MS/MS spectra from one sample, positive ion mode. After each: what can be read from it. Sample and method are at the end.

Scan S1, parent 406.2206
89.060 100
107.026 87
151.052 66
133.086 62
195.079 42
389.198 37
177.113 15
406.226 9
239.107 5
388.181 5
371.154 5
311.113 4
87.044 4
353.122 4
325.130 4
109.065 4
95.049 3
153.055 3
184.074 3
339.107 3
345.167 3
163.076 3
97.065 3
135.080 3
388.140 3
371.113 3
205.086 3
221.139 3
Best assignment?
Tentatively OCCOCCOCCOCCOCCOCCOCCOCCCl (C16H33ClO8, [M+NH4]+). Likely class: Organooxygen compounds. Retention 4.9 min.
Annotated peaks: 89.060: C4H9O2+; 107.026: C4H8ClO+; 133.086: C6H13O3+; 151.052: C6H12ClO2+; 177.113: C8H17O4+; 195.079: C8H16ClO3+; 406.226: C16H37ClNO8+ (precursor)
Structure candidates for C16H33ClO8 [M+NH4]+, most likely first: OCCOCCOCCOCCOCCOCCOCCOCCCl: 0.67; none of these: 0.33

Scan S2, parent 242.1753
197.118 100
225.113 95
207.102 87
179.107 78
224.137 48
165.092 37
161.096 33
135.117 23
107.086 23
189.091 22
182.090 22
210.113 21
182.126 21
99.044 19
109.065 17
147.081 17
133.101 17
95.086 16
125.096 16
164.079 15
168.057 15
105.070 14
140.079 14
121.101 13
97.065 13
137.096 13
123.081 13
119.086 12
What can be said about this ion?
Tentative composition C13H24NO3+. Retention 4.9 min.
Annotated peaks: 95.086: C7H11+; 97.065: C6H9O+; 99.044: C5H7O2+; 105.070: C8H9+; 107.086: C8H11+; 109.065: C7H9O+; 119.086: C9H11+; 121.101: C9H13+; 123.081: C8H11O+; 125.096: C8H13O+; 133.101: C10H13+; 135.117: C10H15+; 137.096: C9H13O+; 147.081: C10H11O+ loss of C3H13NO2; 161.096: C11H13O+ loss of C2H11NO2; 165.092: C10H13O2+ loss of C3H11NO; 179.107: C11H15O2+ loss of C2H9NO; 197.118: C11H17O3+ loss of C2H7N

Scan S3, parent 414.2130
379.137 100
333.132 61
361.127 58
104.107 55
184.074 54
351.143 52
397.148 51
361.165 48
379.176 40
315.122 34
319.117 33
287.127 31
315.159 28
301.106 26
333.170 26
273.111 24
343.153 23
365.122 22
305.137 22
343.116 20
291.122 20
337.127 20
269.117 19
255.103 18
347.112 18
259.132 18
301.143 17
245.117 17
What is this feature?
Losses from the precursor: H2O + NH3 to 379.176. By mass alone: 104.107 C5H14NO+. Possible markers: 104.107 (choline). Retention 5.0 min.

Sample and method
Source given for the study: Ocean Environmental Samples
Instrument: Q Exactive
Method: Q Exactive
Study: 220420 EcoHABMBARI0421 EnvMetabOrbi
